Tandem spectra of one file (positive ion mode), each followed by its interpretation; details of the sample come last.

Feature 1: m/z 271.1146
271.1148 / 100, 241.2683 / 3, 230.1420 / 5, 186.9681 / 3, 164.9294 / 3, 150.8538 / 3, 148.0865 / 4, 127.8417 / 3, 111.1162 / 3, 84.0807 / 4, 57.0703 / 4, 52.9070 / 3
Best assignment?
Likely inorganic or metal-containing ion. A better scan would help confirm this. (p = 0.76). It comes off at 356 s.

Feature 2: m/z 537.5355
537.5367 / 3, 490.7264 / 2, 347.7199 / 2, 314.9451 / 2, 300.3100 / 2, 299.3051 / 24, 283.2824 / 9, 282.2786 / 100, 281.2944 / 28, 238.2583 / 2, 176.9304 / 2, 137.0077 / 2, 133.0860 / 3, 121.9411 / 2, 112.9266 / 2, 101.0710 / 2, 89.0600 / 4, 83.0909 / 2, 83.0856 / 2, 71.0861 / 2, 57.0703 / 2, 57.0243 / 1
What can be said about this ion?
Peaks explained: 299.3051 C18H39N2O+, 282.2786 C18H36NO+, 281.2944 C18H37N2+. [M+H]+ of C34H68N2O2; a weak lead is N-[2-(hexadecanoylamino)ethyl]hexadecanamide, CCCCCCCCCCCCCCCC(=O)NCCNC(=O)CCCCCCCCCCCCCCC or something close to it. Likely class: Fatty Acyls. (p = 0.67). It comes off at 356 s.
Candidates for C34H68N2O2 [M+H]+, with the chance of each: N-[2-(hexadecanoylamino)ethyl]hexadecanamide, CCCCCCCCCCCCCCCC(=O)NCCNC(=O)CCCCCCCCCCCCCCC: 0.67; not listed: 0.33

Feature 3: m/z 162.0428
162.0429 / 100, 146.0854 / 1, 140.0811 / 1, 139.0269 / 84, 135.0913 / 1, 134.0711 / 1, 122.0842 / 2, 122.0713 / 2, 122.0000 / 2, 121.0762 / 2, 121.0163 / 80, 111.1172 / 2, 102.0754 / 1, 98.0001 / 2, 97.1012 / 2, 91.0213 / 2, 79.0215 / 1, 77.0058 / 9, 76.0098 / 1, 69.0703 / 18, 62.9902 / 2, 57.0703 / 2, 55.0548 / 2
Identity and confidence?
Reads as calcium adduct ion (CaC2H10N4O2+). (p = 0.67). It comes off at 357 s.

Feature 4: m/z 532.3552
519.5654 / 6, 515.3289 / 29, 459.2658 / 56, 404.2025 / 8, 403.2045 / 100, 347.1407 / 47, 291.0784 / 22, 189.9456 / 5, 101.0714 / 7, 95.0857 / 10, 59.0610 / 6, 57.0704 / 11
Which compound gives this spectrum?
Mass differences fit NH3 to 515.3289. Best ion formula, uncertain: C31H51NO4P+. This ion alone may not settle the call. (p = 0.79). It comes off at 357 s.

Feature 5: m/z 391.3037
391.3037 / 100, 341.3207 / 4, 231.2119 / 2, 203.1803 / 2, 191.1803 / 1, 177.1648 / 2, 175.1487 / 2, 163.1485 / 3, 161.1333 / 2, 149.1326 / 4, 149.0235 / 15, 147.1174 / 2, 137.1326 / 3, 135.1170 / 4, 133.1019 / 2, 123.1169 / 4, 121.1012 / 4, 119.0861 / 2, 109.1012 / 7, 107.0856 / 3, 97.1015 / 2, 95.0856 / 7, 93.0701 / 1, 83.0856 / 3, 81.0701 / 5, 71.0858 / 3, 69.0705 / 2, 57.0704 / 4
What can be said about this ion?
Ion C21H43O6+, likely [M+H]+ of C21H42O6; structure open. A better scan would help confirm this. (p = 0.70). It comes off at 357 s.

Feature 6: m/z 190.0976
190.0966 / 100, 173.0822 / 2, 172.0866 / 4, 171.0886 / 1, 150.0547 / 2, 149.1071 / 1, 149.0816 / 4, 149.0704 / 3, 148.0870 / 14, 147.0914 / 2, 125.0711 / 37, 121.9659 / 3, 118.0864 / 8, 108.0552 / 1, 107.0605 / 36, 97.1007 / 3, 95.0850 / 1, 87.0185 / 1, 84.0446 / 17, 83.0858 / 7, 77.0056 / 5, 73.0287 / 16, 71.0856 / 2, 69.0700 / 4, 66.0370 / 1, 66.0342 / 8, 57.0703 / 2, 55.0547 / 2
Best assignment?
Mass differences fit H2O to 172.0866, C2H2O to 148.0870. Fragment formulas: 148.0870 C8H10N3+, 125.0711 C6H9N2O+, 107.0605 C6H7N2+, 84.0446 C4H6NO+. Ion C10H12N3O+, likely [M+H]+ of C10H11N3O; structure open. (p = 0.70). It comes off at 358 s.
Candidates for C10H11N3O [M+H]+, with the chance of each: Cc1cc(C)n2c(=O)cc(C)nc2n1 (in silico): 0.12; not listed: 0.88

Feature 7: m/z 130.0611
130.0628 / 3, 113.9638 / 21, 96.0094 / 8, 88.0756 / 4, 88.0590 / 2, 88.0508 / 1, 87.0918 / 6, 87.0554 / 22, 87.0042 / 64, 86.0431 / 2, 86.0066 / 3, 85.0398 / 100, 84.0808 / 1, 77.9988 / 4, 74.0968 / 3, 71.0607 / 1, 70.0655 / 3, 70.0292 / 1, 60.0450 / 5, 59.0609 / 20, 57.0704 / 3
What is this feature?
Mass differences fit HNCO to 87.0554, CH3NO to 85.0398. Assigned ions: 87.0554 C3H7N2O+, 85.0398 C3H5N2O+, 59.0609 C2H7N2+. Ion C4H8N3O2+, likely [M+H]+ of C4H7N3O2; structure open. (p = 0.85). It comes off at 358 s.

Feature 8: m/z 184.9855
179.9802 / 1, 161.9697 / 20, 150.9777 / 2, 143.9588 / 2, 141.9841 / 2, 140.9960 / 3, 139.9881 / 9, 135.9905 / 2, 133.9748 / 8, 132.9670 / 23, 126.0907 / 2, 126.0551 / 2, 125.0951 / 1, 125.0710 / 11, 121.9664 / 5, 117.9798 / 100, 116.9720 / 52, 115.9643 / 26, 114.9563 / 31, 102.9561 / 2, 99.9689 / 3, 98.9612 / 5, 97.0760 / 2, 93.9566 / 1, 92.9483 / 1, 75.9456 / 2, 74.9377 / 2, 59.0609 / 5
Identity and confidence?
Likely inorganic or metal-containing ion. (p = 0.80). It comes off at 359 s.

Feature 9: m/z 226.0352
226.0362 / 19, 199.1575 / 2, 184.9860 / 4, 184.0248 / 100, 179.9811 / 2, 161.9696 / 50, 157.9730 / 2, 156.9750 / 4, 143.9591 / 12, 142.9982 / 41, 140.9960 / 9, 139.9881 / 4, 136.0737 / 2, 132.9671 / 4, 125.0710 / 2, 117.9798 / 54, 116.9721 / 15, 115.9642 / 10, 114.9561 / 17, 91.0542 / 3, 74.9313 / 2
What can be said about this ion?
Likely inorganic or metal-containing ion. A better scan would help confirm this. (p = 0.78). It comes off at 359 s.

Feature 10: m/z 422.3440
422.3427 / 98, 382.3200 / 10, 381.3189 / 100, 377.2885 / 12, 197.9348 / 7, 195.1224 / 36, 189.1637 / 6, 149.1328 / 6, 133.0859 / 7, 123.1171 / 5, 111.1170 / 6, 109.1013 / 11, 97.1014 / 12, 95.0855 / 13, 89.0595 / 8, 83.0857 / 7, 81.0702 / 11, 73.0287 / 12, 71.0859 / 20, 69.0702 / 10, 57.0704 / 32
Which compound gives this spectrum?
By mass alone: 109.1013 C8H13+, 97.1014 C7H13+, 95.0855 C7H11+, 81.0702 C6H9+, 73.0287 C3H5O2+, 71.0859 C5H11+, 69.0702 C5H9+, 57.0704 C4H9+. No confident formula. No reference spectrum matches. It comes off at 361 s.

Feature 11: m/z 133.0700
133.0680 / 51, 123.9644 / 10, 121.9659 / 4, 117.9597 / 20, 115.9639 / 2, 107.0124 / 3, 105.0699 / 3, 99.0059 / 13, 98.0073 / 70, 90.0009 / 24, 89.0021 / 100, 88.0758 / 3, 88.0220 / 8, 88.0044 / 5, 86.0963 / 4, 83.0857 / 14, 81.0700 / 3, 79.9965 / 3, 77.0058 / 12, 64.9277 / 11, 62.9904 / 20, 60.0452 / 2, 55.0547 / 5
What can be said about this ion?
By mass alone: 83.0857 C6H11+, 55.0547 C4H7+. No confident formula. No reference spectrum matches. It comes off at 361 s.

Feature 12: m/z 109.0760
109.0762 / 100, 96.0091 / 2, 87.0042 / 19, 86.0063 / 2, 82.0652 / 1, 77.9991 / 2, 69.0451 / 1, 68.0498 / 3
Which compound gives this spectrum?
Peaks explained: 82.0652 C5H8N+, 69.0451 C3H5N2+, 68.0498 C4H6N+. Ion C6H9N2+, likely [M+H]+ of C6H8N2; structure open. It comes off at 361 s.

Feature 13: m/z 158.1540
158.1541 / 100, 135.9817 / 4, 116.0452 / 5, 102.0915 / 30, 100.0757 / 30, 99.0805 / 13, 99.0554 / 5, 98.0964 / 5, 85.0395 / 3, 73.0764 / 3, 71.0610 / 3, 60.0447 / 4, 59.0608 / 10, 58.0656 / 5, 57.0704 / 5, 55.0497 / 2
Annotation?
Mass differences fit C4H8 to 102.0915, C3H9N to 99.0805. Fragment formulas: 102.0915 C5H12NO+, 100.0757 C5H10NO+, 99.0805 C6H11O+. Ion C9H20NO+, likely [M+H]+ of C9H19NO; structure open. (p = 0.71). It comes off at 362 s.

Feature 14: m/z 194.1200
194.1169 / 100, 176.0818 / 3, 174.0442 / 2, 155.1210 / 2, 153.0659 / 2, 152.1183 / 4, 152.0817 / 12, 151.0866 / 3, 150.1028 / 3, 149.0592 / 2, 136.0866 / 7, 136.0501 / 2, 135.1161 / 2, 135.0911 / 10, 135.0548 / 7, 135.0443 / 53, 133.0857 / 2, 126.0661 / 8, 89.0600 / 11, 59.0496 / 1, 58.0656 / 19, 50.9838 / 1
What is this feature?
Peaks explained: 135.0443 C8H7O2+, 58.0656 C3H8N+. Ion C11H16NO2+, likely [M+H]+ of C11H15NO2; structure open. (p = 0.87). It comes off at 364 s.

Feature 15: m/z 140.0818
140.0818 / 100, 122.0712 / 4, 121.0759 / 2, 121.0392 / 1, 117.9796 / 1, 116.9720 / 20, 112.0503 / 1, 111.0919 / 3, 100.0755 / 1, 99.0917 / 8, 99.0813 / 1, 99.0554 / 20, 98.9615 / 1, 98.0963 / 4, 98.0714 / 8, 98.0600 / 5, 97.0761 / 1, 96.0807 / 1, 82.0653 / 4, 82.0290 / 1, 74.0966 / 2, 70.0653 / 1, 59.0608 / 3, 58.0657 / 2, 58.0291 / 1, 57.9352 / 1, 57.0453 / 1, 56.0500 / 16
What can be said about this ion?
Mass differences fit H2O to 122.0712, C2H2O to 98.0714. Fragments: 122.0712 C6H8N3+, 99.0554 C4H7N2O+, 98.0714 C4H8N3+, 98.0600 C5H8NO+, 82.0653 C5H8N+, 56.0500 C3H6N+. Ion formula C6H10N3O+; adduct and structure open. (p = 0.99). It comes off at 365 s.

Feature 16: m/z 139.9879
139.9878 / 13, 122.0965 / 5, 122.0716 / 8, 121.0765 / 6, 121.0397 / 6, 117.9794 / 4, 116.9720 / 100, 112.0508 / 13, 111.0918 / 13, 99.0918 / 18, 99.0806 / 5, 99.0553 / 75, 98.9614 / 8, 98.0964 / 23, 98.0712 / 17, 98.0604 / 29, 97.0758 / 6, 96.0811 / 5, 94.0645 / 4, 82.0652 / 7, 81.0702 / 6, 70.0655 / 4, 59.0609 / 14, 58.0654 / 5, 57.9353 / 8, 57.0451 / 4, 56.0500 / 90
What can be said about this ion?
No confident formula. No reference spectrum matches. It comes off at 366 s.

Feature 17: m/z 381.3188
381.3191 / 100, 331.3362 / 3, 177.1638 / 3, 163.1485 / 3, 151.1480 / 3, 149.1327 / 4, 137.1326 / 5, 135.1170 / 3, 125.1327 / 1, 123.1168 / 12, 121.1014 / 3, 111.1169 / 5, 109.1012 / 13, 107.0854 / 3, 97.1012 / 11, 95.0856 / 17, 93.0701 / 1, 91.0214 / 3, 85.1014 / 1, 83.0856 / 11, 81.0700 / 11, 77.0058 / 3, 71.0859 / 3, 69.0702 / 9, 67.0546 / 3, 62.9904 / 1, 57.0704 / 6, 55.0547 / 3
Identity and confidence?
Ranked ion formulas (unconfirmed): C24H45OS+ (100% of fragment height). Assuming C24H45OS+: main product ions: 123.1168 C9H15+, 109.1012 C8H13+, 97.1012 C7H13+, 95.0856 C7H11+, 83.0856 C6H11+, 81.0700 C6H9+. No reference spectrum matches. It comes off at 366 s.

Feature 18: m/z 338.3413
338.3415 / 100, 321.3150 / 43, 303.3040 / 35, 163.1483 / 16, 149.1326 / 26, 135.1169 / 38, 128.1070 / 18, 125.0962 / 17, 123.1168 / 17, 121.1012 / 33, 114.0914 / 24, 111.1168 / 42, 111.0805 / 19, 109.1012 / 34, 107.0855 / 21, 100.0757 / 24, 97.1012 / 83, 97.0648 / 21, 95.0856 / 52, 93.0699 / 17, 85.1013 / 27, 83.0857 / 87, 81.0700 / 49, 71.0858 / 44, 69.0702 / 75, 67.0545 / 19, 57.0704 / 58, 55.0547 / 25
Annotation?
Mass differences fit NH3 to 321.3150, H2O + NH3 to 303.3040. Fragments: 97.1012 C7H13+, 83.0857 C6H11+. Ion C22H44NO+, likely [M+H]+ of C22H43NO; structure open. Likely class: Fatty Acyls. (p = 0.95). It comes off at 367 s.

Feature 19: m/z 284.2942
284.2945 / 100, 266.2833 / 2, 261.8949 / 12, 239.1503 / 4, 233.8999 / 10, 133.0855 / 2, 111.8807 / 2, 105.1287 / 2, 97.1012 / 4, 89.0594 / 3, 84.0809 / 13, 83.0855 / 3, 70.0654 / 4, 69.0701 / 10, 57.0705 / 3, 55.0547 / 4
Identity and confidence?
Mass differences fit H2O to 266.2833. Peaks explained: 97.1012 C7H13+, 84.0809 C5H10N+, 83.0855 C6H11+, 70.0654 C4H8N+, 69.0701 C5H9+, 55.0547 C4H7+. Best ion formula, uncertain: C18H38NO+. Possibly formed in the source. (p = 0.78). It comes off at 367 s.

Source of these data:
Source given for the study: environmental samples
Mass spectrometer: Q Exactive
Preparation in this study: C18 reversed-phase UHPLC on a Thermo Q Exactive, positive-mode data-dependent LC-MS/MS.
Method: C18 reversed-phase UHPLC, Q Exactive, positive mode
Study: EMP 500 Metabolomics
Repository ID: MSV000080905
